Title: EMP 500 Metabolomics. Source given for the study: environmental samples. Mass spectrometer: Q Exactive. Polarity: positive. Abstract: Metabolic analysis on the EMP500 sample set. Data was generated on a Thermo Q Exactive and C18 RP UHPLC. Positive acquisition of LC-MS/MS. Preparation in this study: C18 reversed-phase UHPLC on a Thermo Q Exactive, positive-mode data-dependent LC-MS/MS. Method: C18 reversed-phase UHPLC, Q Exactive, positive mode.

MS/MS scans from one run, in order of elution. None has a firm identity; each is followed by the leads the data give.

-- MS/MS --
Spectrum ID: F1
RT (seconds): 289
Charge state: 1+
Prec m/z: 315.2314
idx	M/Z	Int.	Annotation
1	67.0545	0.332	C5H7+
2	79.0544	0.292	C6H7+
3	81.0700	0.450	C6H9+
4	91.0541	0.429	C7H7+
5	93.0699	0.407	C7H9+
6	95.0855	0.308	C7H11+
7	105.0698	0.325	C8H9+
8	117.0698	0.720	C9H9+
9	119.0856	0.328	C9H11+
10	121.1011	0.311	C9H13+
11	129.0697	0.288	C10H9+
12	131.0854	0.618	C10H11+
13	133.1011	0.402	C10H13+
14	143.0856	0.233	C11H11+
15	145.1011	0.470	C11H13+
16	157.1011	0.235	C12H13+
17	159.1168	0.426	C12H15+
18	171.1167	0.246	C13H15+
19	173.1324	0.357	C13H17+
20	265.1946	0.342	C20H25+
21	283.2048	0.380	C20H27O+
22	315.2314	1.000	C21H31O2+ precursor
Assignment: A weak lead: FA 20:5;O methyl ester, C21H32O3, [M+H-H2O]+. (p = 0.84)

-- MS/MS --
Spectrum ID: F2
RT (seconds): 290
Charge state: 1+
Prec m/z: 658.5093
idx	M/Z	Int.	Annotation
1	57.0703	0.388	C4H9+
2	69.0701	0.055	C5H9+
3	71.0858	0.397	C5H11+
4	73.0650	0.053	C4H9O+
5	83.0856	0.015
6	85.1013	0.253	C6H13+
7	87.0443	0.075	C4H7O2+
8	89.0597	1.000	C4H9O2+
9	97.1012	0.021
10	99.1168	0.040	C7H15+
11	107.0706	0.016
12	111.1169	0.041	C8H15+
13	113.1325	0.041	C8H17+
14	117.0911	0.080	C6H13O2+
15	127.1482	0.018
16	131.0702	0.036
17	133.0859	0.633	C6H13O3+
18	177.1123	0.182	C8H17O4+
19	221.1391	0.019
20	283.1733	0.014
21	315.2859	0.015
22	447.3443	0.037
Assignment: Tentatively C13-Alcohol-10-ethoxylate, CCCCCCCCCCCCCOCCOCCOCCOCCOCCOCCOCCOCCOCCOCCO or a related isomer (C33H68O11, [M+NH4]+). Class: Organooxygen compounds. (p = 0.53).
Ranked candidates for C33H68O11 [M+NH4]+: C13-Alcohol-10-ethoxylate, CCCCCCCCCCCCCOCCOCCOCCOCCOCCOCCOCCOCCOCCOCCO 38%; CC(C)CCCCCCCCCCOCCOCCOCCOCCOCCOCCOCCOCCOCCOCCO 4%; something else 58%

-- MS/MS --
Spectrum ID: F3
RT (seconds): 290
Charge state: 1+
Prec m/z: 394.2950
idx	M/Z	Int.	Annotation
1	57.0703	0.876	C4H9+
2	67.0545	0.163	C5H7+
3	69.0700	0.172	C5H9+
4	71.0858	0.947	C5H11+
5	81.0700	0.240	C6H9+
6	85.1012	0.601	C6H13+
7	89.0597	1.000
8	91.0543	0.234	C7H7+
9	93.0699	0.172	C7H9+
10	95.0855	0.201	C7H11+
11	105.0697	0.139	C8H9+
12	107.0856	0.132	C8H11+
13	117.0696	0.162	C9H9+
14	119.0855	0.182	C9H11+
15	121.1013	0.130	C9H13+
16	129.0700	0.173	C10H9+
17	131.0855	0.239	C10H11+
18	133.0860	0.493
19	171.1170	0.130	C13H15+
20	177.1124	0.148
21	195.1229	0.896
22	377.3264	0.712
Assignment: Tentative composition C23H40NO4+. (p = 0.83)

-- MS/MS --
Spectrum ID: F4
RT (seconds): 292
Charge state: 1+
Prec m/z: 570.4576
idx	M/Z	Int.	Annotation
1	57.0704	0.429	C4H9+
2	69.0702	0.047	C5H9+
3	71.0858	0.414	C5H11+
4	73.0651	0.053	C4H9O+
5	83.0857	0.027
6	85.1013	0.297	C6H13+
7	87.0441	0.045	C4H7O2+
8	89.0597	1.000	C4H9O2+
9	97.1012	0.027
10	99.1169	0.039
11	111.1168	0.041	C8H15+
12	113.1324	0.043	C8H17+
13	117.0911	0.048	C6H13O2+
14	133.0859	0.621	C6H13O3+
15	177.1122	0.195	C8H17O4+
16	221.1388	0.034
17	271.2630	0.027
18	283.1748	0.031
19	315.2896	0.030
20	371.2272	0.071	C16H35O9+
21	447.3474	0.047
22	553.4313	0.056	C29H61O9+
Assignment: Tentatively CCCCCCCCCCCCCOCCOCCOCCOCCOCCOCCOCCOCCO or a related isomer (C29H60O9, [M+NH4]+). Class: Organooxygen compounds. (p = 0.52).
Ranked candidates for C29H60O9 [M+NH4]+: CCCCCCCCCCCCCOCCOCCOCCOCCOCCOCCOCCOCCO 41%; CC(C)CCCCCCCCCCOCCOCCOCCOCCOCCOCCOCCOCCO 10%; something else 49%

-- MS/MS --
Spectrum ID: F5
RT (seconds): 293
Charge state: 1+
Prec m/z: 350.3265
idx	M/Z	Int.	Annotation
1	57.0703	0.940	C4H9+
2	69.0702	0.027
3	71.0858	1.000	C5H11+
4	79.0544	0.020
5	81.0696	0.040	C6H9+
6	85.1013	0.625	C6H13+
7	86.1047	0.022
8	89.0598	0.715
9	93.0699	0.056	C7H9+
10	95.0855	0.020
11	99.1167	0.064	C7H15+
12	107.0702	0.028
13	113.1324	0.031
14	117.0701	0.020
15	121.0652	0.023
16	121.1013	0.021
17	131.0858	0.052
18	133.0860	0.199
19	151.0966	0.920	C6H15O4+
20	318.1518	0.199
21	319.1558	0.026
22	333.2997	0.225	C19H41O4+
Assignment: Tentatively 2-[2-(2-tridecoxyethoxy)ethoxy]ethanol, CCCCCCCCCCCCCOCCOCCOCCO or a related isomer (C19H40O4, [M+NH4]+). Class: Organooxygen compounds. (p = 0.57).
Ranked candidates for C19H40O4 [M+NH4]+: 2-[2-(2-tridecoxyethoxy)ethoxy]ethanol, CCCCCCCCCCCCCOCCOCCOCCO 57%; 2-[2-[2-(11-methyldodecoxy)ethoxy]ethoxy]ethanol, CC(C)CCCCCCCCCCOCCOCCOCCO 7%; something else 36%

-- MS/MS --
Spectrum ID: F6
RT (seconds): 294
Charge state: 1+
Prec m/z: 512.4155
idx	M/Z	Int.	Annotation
1	57.0703	0.248	C4H9+
2	69.0702	0.022
3	71.0858	0.244	C5H11+
4	73.0651	0.059	C4H9O+
5	85.1013	0.186	C6H13+
6	87.0441	0.039
7	89.0597	1.000	C4H9O2+
8	90.0632	0.024
9	97.1013	0.034
10	104.1070	0.042
11	107.0702	0.029
12	111.1167	0.025
13	117.0911	0.047	C6H13O2+
14	133.0859	0.509	C6H13O3+
15	169.1955	0.020
16	177.1123	0.135	C8H17O4+
17	221.1386	0.023
18	257.2472	0.046	C16H33O2+
19	301.2734	0.033
20	327.2009	0.077	C14H31O8+
21	447.3466	0.030
22	495.3897	0.068	C26H55O8+
Assignment: Tentatively Dodecylheptaglycol, CCCCCCCCCCCCOCCOCCOCCOCCOCCOCCOCCO or a related isomer (C26H54O8, [M+NH4]+). Class: Organooxygen compounds. (p = 0.54).
Ranked candidates for C26H54O8 [M+NH4]+: Dodecylheptaglycol, CCCCCCCCCCCCOCCOCCOCCOCCOCCOCCOCCO 54%; something else 46%

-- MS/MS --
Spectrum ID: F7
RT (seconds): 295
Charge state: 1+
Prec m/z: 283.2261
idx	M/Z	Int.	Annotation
1	55.0183	0.294	C3H3O+
2	55.0547	0.232	C4H7+
3	67.0545	0.272	C5H7+
4	69.0702	0.159	C5H9+
5	81.0700	0.379	C6H9+
6	85.1013	0.250	C6H13+
7	93.0699	0.267	C7H9+
8	95.0855	0.348	C7H11+
9	97.1012	0.271	C7H13+
10	107.0855	0.256	C8H11+
11	109.1012	0.318	C8H13+
12	113.0961	0.308	C7H13O+
13	121.1012	0.358	C9H13+
14	123.1168	0.196	C9H15+
15	125.0961	1.000	C8H13O+
16	135.1168	0.271	C10H15+
17	141.1273	0.158	C9H17O+
18	155.1067	0.474	C9H15O2+
19	205.1950	0.203	C15H25+
20	223.2057	0.159	C15H27O+
21	233.1900	0.229	C16H25O+
22	251.2004	0.736	C16H27O2+
Assignment: A weak lead: FA 16:2;O methyl ester, C17H30O3, [M+H]+. (p = 0.82)

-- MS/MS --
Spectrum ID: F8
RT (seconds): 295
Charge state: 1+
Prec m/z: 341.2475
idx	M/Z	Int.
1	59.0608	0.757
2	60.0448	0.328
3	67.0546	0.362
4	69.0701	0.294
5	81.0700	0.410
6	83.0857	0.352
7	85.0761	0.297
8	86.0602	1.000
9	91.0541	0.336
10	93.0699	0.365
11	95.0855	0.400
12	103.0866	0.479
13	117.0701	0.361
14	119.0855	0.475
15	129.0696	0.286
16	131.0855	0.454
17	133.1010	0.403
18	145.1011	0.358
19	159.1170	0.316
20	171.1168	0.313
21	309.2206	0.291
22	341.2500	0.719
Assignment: Losses from the precursor: CH4O to 309.2206. By mass alone: 171.1168 C13H15+, 159.1170 C12H15+, 145.1011 C11H13+, 133.1010 C10H13+, 131.0855 C10H11+, 129.0696 C10H9+, 119.0855 C9H11+, 117.0701 C9H9+, 103.0866 C4H11N2O+, 95.0855 C7H11+, 93.0699 C7H9+, 91.0541 C7H7+, 86.0602 C4H8NO+, 85.0761 C4H9N2+, 83.0857 C6H11+, 81.0700 C6H9+, 69.0701 C5H9+, 67.0546 C5H7+, 60.0448 C2H6NO+, 59.0608 C2H7N2+.

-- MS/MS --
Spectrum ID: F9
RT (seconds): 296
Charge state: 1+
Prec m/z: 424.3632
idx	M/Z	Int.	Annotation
1	57.0704	0.257	C4H9+
2	69.0702	0.032
3	71.0858	0.231	C5H11+
4	73.0650	0.042	C4H9O+
5	83.0857	0.021
6	85.1013	0.171	C6H13+
7	89.0598	1.000
8	97.1015	0.033
9	99.1168	0.034
10	107.0701	0.031
11	111.1169	0.019
12	113.1325	0.020
13	117.0910	0.019
14	133.0859	0.513
15	151.0965	0.037
16	169.1952	0.019
17	177.1123	0.090
18	195.1232	0.027
19	239.1490	0.202	C10H23O6+
20	257.2470	0.036
21	407.3370	0.166	C22H47O6+
22	408.3408	0.024
Assignment: Tentatively Laureth-5, CCCCCCCCCCCCOCCOCCOCCOCCOCCO or a related isomer (C22H46O6, [M+NH4]+). Class: Organooxygen compounds. (p = 0.69).
Ranked candidates for C22H46O6 [M+NH4]+: Laureth-5, CCCCCCCCCCCCOCCOCCOCCOCCOCCO 69%; CCCCCC(C)CCCCCOCCOCCOCCOCCOCCO 7%; CCCCCCCCC(C)CCOCCOCCOCCOCCOCCO 6%; CCCCCCC(C)CCCCOCCOCCOCCOCCOCCO 3%; something else 15%

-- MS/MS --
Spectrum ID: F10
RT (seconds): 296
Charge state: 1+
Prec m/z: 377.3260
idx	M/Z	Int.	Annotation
1	57.0704	0.643	C4H9+
2	59.0609	0.015
3	67.0544	0.021
4	69.0702	0.022
5	71.0492	0.015
6	71.0858	0.569	C5H11+
7	81.0701	0.051	C6H9+
8	85.1013	0.454	C6H13+
9	89.0598	1.000
10	90.0632	0.017
11	95.0855	0.030
12	97.1011	0.017
13	99.1168	0.023
14	107.0702	0.059	C4H11O3+
15	109.0648	0.018
16	109.1014	0.022
17	121.1008	0.019
18	133.0861	0.390
19	151.0967	0.075	C6H15O4+
20	177.1121	0.071
21	195.1228	0.394	C8H19O5+
22	377.3246	0.070	C21H45O5+ precursor
Assignment: Tentatively 2-[2-[2-(2-tridecoxyethoxy)ethoxy]ethoxy]ethanol, CCCCCCCCCCCCCOCCOCCOCCOCCO or a related isomer (C21H44O5, [M+H]+). Class: Organooxygen compounds. (p = 0.58).
Ranked candidates for C21H44O5 [M+H]+: 2-[2-[2-(2-tridecoxyethoxy)ethoxy]ethoxy]ethanol, CCCCCCCCCCCCCOCCOCCOCCOCCO 58%; something else 42%

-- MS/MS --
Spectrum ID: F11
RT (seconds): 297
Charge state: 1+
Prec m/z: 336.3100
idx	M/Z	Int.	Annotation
1	57.0704	0.299	C4H9+
2	69.0703	0.027
3	71.0858	0.233	C5H11+
4	73.0651	0.018
5	81.0701	0.034
6	83.0857	0.023
7	85.0649	0.022
8	85.1013	0.164	C6H13+
9	89.0597	1.000
10	90.0631	0.023
11	95.0854	0.021
12	97.1012	0.027
13	99.1169	0.017
14	107.0704	0.053	C4H11O3+
15	109.1014	0.020
16	133.0860	0.231
17	151.0966	0.641	C6H15O4+
18	152.1000	0.026
19	220.1697	0.112
20	252.1959	0.017
21	305.2107	0.021
22	319.2835	0.155	C18H39O4+
Assignment: Likely Triethylene Glycol Monododecyl Ether, CCCCCCCCCCCCOCCOCCOCCO or a close isomer (C18H38O4, [M+NH4]+). Class: Organooxygen compounds. (p = 0.79).
Ranked candidates for C18H38O4 [M+NH4]+: Triethylene Glycol Monododecyl Ether, CCCCCCCCCCCCOCCOCCOCCO 79%; 2-[2-[2-(10-methylundecoxy)ethoxy]ethoxy]ethanol, CC(C)CCCCCCCCCOCCOCCOCCO 3%; something else 18%

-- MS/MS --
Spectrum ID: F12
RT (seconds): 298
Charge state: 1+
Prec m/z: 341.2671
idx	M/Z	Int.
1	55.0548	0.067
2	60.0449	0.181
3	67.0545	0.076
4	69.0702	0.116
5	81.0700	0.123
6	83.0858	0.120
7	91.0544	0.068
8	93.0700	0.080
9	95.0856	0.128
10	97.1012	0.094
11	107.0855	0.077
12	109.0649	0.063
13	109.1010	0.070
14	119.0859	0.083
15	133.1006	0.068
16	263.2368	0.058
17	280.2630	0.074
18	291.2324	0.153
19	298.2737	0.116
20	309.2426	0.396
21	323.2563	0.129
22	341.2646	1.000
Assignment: Losses from the precursor: H2O to 323.2563, CH4O to 309.2426. By mass alone: 133.1006 C10H13+, 119.0859 C9H11+, 109.1010 C8H13+, 109.0649 C7H9O+, 107.0855 C8H11+, 97.1012 C7H13+, 95.0856 C7H11+, 93.0700 C7H9+, 91.0544 C7H7+, 83.0858 C6H11+, 81.0700 C6H9+, 69.0702 C5H9+, 67.0545 C5H7+, 60.0449 C2H6NO+, 55.0548 C4H7+.

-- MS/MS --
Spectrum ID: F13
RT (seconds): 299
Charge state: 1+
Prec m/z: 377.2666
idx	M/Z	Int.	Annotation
1	57.0703	0.124	C4H9+
2	67.0544	0.008	C5H7+
3	69.0702	0.013	C5H9+
4	71.0859	0.128	C5H11+
5	79.0543	0.008	C6H7+
6	80.9479	0.008
7	81.0700	0.010	C6H9+
8	83.0857	0.008	C6H11+
9	85.1013	0.072	C6H13+
10	89.0597	0.159
11	93.0697	0.007	C7H9+
12	95.0856	0.012	C7H11+
13	97.0646	0.009	C6H9O+
14	107.0705	0.009	C4H11O3+
15	119.0858	0.007	C9H11+
16	121.1011	0.007	C9H13+
17	133.0859	0.075
18	151.0966	0.009	C6H15O4+
19	172.0757	0.007
20	177.1120	0.008
21	195.1226	0.078
22	377.2669	1.000	C23H37O4+ precursor
Assignment: Tentative composition C23H37O4+. This scan alone may not settle the call. (p = 0.68)

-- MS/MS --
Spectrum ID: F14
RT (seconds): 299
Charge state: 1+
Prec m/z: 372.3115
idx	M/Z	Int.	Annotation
1	57.0704	0.176	C4H9+
2	67.0546	0.189	C5H7+
3	71.0858	0.239	C5H11+
4	81.0700	0.327	C6H9+
5	89.0595	0.201
6	93.0700	0.284	C7H9+
7	95.0855	0.372	C7H11+
8	107.0857	0.162	C8H11+
9	109.1011	0.228	C8H13+
10	119.0857	0.166	C9H11+
11	121.1013	0.304	C9H13+
12	133.0861	0.144
13	136.1122	0.569
14	137.0959	0.242	C9H13O+
15	139.1116	0.211	C9H15O+
16	155.1066	0.353	C9H15O2+
17	164.1069	0.297	C10H14NO+
18	182.1176	0.892	C10H16NO2+
19	183.1212	0.212
20	200.1282	1.000	C10H18NO3+
21	201.1312	0.203
22	305.2470	0.383	C20H33O2+
Assignment: Tentative composition C21H42NO4+. (p = 0.86)

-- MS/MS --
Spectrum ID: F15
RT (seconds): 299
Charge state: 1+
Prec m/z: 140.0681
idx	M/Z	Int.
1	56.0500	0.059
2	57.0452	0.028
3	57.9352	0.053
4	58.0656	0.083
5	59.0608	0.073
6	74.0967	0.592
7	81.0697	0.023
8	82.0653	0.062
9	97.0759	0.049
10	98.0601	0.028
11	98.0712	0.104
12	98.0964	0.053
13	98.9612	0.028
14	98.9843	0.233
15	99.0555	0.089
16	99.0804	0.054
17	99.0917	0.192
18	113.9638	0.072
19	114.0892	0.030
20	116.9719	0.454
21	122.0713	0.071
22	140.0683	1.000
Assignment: Tentative composition C5H11NNaO2+. The call may need more than this one scan.

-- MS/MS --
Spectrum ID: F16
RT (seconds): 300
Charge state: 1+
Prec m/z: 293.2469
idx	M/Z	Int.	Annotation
1	67.0546	0.678	C5H7+
2	69.0701	0.091	C5H9+
3	79.0544	0.069	C6H7+
4	81.0700	1.000	C6H9+
5	83.0857	0.069	C6H11+
6	93.0699	0.108	C7H9+
7	95.0856	0.992	C7H11+
8	107.0857	0.111	C8H11+
9	109.1012	0.495	C8H13+
10	121.1013	0.112	C9H13+
11	123.1169	0.269	C9H15+
12	131.0855	0.096	C10H11+
13	133.1012	0.066	C10H13+
14	135.1169	0.113	C10H15+
15	137.1326	0.138	C10H17+
16	149.1328	0.067	C11H17+
17	151.1484	0.060	C11H19+
18	159.1170	0.067	C12H15+
19	173.1327	0.100
20	243.2106	0.104	C18H27+
21	261.2206	0.099	C18H29O+
22	293.2463	0.162	C19H33O2+ precursor
Assignment: A weak lead: FA 18:3 methyl ester, C19H32O2, [M+H]+. (p = 0.59)

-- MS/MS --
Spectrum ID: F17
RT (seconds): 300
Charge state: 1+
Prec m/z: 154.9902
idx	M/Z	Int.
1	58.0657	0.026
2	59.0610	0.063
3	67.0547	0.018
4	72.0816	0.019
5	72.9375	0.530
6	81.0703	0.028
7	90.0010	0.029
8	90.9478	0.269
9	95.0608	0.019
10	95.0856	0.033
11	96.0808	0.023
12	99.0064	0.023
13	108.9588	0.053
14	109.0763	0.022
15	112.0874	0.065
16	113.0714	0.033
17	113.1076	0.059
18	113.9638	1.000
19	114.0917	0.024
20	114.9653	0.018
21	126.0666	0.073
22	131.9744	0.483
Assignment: Reads as inorganic or metal-containing ion. (p = 0.80)

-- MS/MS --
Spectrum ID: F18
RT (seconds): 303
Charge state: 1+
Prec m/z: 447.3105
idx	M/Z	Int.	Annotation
1	57.0704	0.031
2	69.0702	0.046	C5H9+
3	71.0858	0.028
4	81.0701	0.064	C6H9+
5	83.0857	0.036
6	93.0698	0.036
7	95.0855	0.042	C7H11+
8	107.0854	0.033
9	109.1014	0.035
10	121.1014	0.035
11	127.0755	0.103	C7H11O2+
12	135.0805	0.028
13	145.1012	0.042	C11H13+
14	149.0964	0.066	C10H13O+
15	163.1116	0.073	C11H15O+
16	191.1071	0.054	C12H15O2+
17	201.1634	0.030
18	257.2256	0.058	C19H29+
19	275.2371	0.111	C19H31O+
20	303.2313	1.000	C20H31O2+
21	304.2342	0.104
22	321.2421	0.028
Assignment: Tentative composition C27H43O5+. (p = 0.65).
Ranked candidates for C27H42O5 [M+H]+: CC(C)CCCC(C)C1CCC2C(=CC(=O)OC3(C)CCC(O)CC3=O)C(=O)CCC21C 14%; hyousterone A, CC(CCCC(C)(C)O)C1CCC2(O)C3=CC(=O)C4=CC(O)C(O)CC4(C)C3CCC12C 6%; something else 80%

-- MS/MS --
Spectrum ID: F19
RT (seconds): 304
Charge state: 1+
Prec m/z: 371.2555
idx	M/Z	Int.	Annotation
1	57.0703	0.060	C4H9+
2	73.0289	0.150	C3H5O2+
3	81.0701	0.095	C6H9+
4	83.0856	0.061	C6H11+
5	89.0597	0.683
6	133.0862	0.384
7	181.1924	0.055
8	184.8900	0.079
9	309.9007	0.058
10	371.2563	1.000	C24H35O3+ precursor
Assignment: Tentative composition C24H35O3+. This scan alone may not settle the call. (p = 0.76)

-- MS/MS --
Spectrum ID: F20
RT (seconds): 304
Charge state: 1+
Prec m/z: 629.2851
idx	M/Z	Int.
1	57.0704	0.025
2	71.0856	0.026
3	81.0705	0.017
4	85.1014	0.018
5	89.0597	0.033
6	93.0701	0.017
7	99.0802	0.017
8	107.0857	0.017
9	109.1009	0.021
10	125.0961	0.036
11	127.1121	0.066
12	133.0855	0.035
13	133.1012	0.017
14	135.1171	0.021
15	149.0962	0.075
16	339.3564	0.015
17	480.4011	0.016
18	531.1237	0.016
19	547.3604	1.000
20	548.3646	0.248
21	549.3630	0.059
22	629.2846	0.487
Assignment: By mass alone: 149.0962 C10H13O+, 127.1121 C8H15O+.

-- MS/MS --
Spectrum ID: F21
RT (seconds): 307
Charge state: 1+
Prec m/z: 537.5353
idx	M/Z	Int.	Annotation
1	95.0856	0.010
2	107.0856	0.027
3	254.2473	0.013
4	281.2947	0.316	C18H37N2+
5	282.2785	1.000	C18H36NO+
6	283.2823	0.103
7	299.3049	0.255	C18H39N2O+
8	300.3080	0.015
9	310.3100	0.013
10	537.5349	0.059	C34H69N2O2+ precursor
Assignment: Tentatively N-[2-(hexadecanoylamino)ethyl]hexadecanamide, CCCCCCCCCCCCCCCC(=O)NCCNC(=O)CCCCCCCCCCCCCCC or a related isomer (C34H68N2O2, [M+H]+). Class: Fatty Acyls. (p = 0.68).
Ranked candidates for C34H68N2O2 [M+H]+: N-[2-(hexadecanoylamino)ethyl]hexadecanamide, CCCCCCCCCCCCCCCC(=O)NCCNC(=O)CCCCCCCCCCCCCCC 68%; something else 32%

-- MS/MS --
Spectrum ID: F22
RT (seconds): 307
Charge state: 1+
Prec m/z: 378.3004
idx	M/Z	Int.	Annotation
1	69.0702	0.133	C5H9+
2	71.0858	1.000	C5H11+
3	81.0701	0.143	C6H9+
4	91.0544	0.193	C7H7+
5	93.0699	0.142	C7H9+
6	95.0855	0.130	C7H11+
7	99.0805	0.763	C6H11O+
8	117.0700	0.224	C9H9+
9	119.0856	0.255	C9H11+
10	131.0857	0.122	C10H11+
11	141.1276	0.160	C9H17O+
12	143.0855	0.166	C11H11+
13	145.1012	0.215	C11H13+
14	151.1120	0.313	C10H15O+
15	161.0963	0.261	C11H13O+
16	169.1014	0.390	C13H13+
17	177.1271	0.116	C12H17O+
18	185.1325	0.216	C14H17+
19	187.1119	0.398	C13H15O+
20	203.1432	0.207	C14H19O+
21	219.1380	0.206	C14H19O2+
22	347.2584	0.536	C22H35O3+
Assignment: Tentative composition C23H40NO3+. This scan alone may not settle the call. (p = 0.84)
